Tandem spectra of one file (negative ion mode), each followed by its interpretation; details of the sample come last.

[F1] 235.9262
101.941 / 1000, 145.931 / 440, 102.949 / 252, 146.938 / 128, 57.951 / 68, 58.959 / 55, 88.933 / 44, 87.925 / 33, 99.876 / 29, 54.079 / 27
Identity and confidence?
Likely inorganic or metal-containing ion. (p = 0.80). It comes off at 34 s. CE 35.

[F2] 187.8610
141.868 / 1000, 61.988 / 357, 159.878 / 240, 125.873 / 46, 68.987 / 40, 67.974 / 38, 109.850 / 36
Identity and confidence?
Likely inorganic or metal-containing ion. (p = 0.80). It comes off at 29 s. CE 35.

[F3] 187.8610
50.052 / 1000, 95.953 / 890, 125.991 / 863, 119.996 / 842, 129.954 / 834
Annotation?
Likely inorganic or metal-containing ion. This scan alone may not settle the call. (p = 0.78) The spectrum may be mixed. It comes off at 34 s. CE 35.

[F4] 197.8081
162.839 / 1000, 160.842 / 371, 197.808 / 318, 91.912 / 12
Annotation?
Likely inorganic or metal-containing ion. (p = 0.80). It comes off at 53 s. CE 35.

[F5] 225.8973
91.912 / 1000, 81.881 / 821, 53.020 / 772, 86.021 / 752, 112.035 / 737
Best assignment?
Likely inorganic or metal-containing ion. This scan alone may not settle the call. (p = 0.78). It comes off at 36 s. CE 35.

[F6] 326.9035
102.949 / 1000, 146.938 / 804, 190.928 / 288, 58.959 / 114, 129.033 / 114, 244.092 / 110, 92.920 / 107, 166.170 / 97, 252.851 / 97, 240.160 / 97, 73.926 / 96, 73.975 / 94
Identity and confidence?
Likely inorganic or metal-containing ion. (p = 0.80). It comes off at 27 s. CE 35.

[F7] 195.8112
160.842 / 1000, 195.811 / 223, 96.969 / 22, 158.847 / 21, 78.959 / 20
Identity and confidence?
Likely inorganic or metal-containing ion. (p = 0.80). It comes off at 47 s. CE 35.

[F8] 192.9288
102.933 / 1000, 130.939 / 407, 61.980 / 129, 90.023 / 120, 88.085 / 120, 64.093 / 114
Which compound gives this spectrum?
Likely inorganic or metal-containing ion. (p = 0.65). It comes off at 34 s. CE 35.

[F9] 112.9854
68.995 / 1000 = CF3- (loss of CO2), 84.990 / 39, 57.007 / 23, 72.979 / 22, 105.847 / 21
Annotation?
[M-H]- of C2HF3O2; best candidate, uncertain: Trifluoroacetic acid, O=C(O)C(F)(F)F. (p = 0.60). It comes off at 28 s. CE 35.
Candidates for C2HF3O2 [M-H]-, with the chance of each: Trifluoroacetic acid, O=C(O)C(F)(F)F, p=60%; not listed, p=40%

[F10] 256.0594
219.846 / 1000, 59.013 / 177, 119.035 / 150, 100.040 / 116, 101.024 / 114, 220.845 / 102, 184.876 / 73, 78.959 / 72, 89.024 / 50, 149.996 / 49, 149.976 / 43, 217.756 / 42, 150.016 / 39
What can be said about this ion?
Tentative composition C8H15ClNO6-. Much of the strong signal is not assigned to this ion. It comes off at 47 s. CE 35.

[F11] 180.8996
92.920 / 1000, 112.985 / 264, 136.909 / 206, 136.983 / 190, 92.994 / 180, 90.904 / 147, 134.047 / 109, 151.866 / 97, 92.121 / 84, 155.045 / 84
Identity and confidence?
Likely inorganic or metal-containing ion. (p = 0.80). It comes off at 31 s. CE 35.

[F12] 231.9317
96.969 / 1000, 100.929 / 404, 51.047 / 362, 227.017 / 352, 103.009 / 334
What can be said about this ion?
Likely inorganic or metal-containing ion. This scan alone may not settle the call. (p = 0.78). It comes off at 35 s. CE 35.

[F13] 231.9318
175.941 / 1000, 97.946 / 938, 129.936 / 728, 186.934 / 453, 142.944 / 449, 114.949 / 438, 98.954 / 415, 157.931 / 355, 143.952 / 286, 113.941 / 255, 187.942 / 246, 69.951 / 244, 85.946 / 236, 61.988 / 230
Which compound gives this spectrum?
Likely inorganic or metal-containing ion. (p = 0.80). It comes off at 30 s. CE 35.

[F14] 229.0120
78.959 / 1000 = O3P-, 96.969 / 642 = H2O4P-, 138.980 / 96 = C2H4O5P- (loss of C3H6O3), 211.001 / 52 = C5H8O7P- (loss of H2O), 125.873 / 31, 71.013 / 21, 229.011 / 13 = precursor
Best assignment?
[M-H]- of C5H11O8P; best candidate, uncertain: Ribose-5-phosphate, O=CC(O)C(O)C(O)COP(=O)(O)O. (p = 0.59). It comes off at 48 s. CE 35.
Candidates for C5H11O8P [M-H]-, with the chance of each: Ribose-5-phosphate, O=CC(O)C(O)C(O)COP(=O)(O)O, p=59%; Ribose 5-phosphate, O=P(O)(O)OCC1OC(O)C(O)C1O, p=8%; not listed, p=33%

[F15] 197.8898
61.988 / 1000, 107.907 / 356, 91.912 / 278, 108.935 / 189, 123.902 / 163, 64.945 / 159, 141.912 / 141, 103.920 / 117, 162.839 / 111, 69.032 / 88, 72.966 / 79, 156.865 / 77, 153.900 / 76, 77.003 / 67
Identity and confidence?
Likely inorganic or metal-containing ion. (p = 0.80) The spectrum may be mixed. It comes off at 31 s. CE 35.

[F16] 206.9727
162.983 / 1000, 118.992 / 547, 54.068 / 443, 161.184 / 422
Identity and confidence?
Likely inorganic or metal-containing ion. This scan alone may not settle the call. (p = 0.78). It comes off at 36 s. CE 35.

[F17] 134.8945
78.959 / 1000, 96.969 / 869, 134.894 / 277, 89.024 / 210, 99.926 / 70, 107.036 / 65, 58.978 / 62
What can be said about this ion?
Likely inorganic or metal-containing ion. (p = 0.80). It comes off at 49 s. CE 35.

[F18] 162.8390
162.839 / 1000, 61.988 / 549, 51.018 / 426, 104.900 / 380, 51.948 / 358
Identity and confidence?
Likely inorganic or metal-containing ion. (p = 0.65). It comes off at 28 s. CE 35.

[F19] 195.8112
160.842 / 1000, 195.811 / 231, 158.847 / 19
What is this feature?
Likely inorganic or metal-containing ion. (p = 0.80). It comes off at 51 s. CE 35.

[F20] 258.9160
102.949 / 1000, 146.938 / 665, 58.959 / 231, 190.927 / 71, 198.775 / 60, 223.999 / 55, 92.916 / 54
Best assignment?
Likely inorganic or metal-containing ion. (p = 0.80). It comes off at 31 s. CE 35.

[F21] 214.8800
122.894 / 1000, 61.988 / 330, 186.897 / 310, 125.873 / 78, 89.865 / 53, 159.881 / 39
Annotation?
Likely inorganic or metal-containing ion. This scan alone may not settle the call. (p = 0.78). It comes off at 29 s. CE 35.

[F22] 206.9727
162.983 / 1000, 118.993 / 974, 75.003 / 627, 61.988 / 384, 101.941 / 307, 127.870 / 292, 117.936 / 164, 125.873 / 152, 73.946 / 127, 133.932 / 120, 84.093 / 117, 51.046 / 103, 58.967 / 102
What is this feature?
Likely inorganic or metal-containing ion. This scan alone may not settle the call. (p = 0.78). It comes off at 29 s. CE 35.

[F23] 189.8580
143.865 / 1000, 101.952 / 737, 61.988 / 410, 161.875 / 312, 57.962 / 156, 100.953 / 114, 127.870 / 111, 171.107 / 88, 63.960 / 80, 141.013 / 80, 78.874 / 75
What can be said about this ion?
Likely inorganic or metal-containing ion. (p = 0.80). It comes off at 30 s. CE 35.

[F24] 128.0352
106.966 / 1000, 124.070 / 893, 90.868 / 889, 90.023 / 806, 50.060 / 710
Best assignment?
Composition C5H6NO3-; not identified further. Another ion of the same compound would help confirm this. Much of the strong signal is not assigned to this ion. It comes off at 51 s. CE 35.

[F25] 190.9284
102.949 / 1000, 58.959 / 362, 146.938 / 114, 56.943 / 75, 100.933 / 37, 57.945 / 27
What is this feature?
Likely inorganic or metal-containing ion. (p = 0.80). It comes off at 34 s. CE 35.

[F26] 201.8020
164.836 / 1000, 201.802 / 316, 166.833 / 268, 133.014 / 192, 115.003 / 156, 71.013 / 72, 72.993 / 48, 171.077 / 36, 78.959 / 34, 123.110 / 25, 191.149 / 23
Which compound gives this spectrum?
Likely inorganic or metal-containing ion. This scan alone may not settle the call. (p = 0.78). It comes off at 52 s. CE 35.

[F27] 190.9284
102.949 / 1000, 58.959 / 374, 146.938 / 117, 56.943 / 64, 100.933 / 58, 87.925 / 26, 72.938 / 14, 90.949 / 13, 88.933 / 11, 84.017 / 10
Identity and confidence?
Likely inorganic or metal-containing ion. (p = 0.80). It comes off at 28 s. CE 35.

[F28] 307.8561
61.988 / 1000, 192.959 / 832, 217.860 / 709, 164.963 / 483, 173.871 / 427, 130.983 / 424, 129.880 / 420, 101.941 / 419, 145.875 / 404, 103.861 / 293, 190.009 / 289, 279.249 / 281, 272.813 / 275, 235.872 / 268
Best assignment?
Likely inorganic or metal-containing ion. (p = 0.80). It comes off at 31 s. CE 35.

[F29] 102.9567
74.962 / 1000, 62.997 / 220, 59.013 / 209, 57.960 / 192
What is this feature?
Likely inorganic or metal-containing ion. (p = 0.65). It comes off at 36 s. CE 35.

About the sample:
Organism or sample type: Vibrio cholerae
Acquired on: Thermo Fusion Orbitrap
Strain: N16961 background
Method: rp neg
Material: bacterial cells
This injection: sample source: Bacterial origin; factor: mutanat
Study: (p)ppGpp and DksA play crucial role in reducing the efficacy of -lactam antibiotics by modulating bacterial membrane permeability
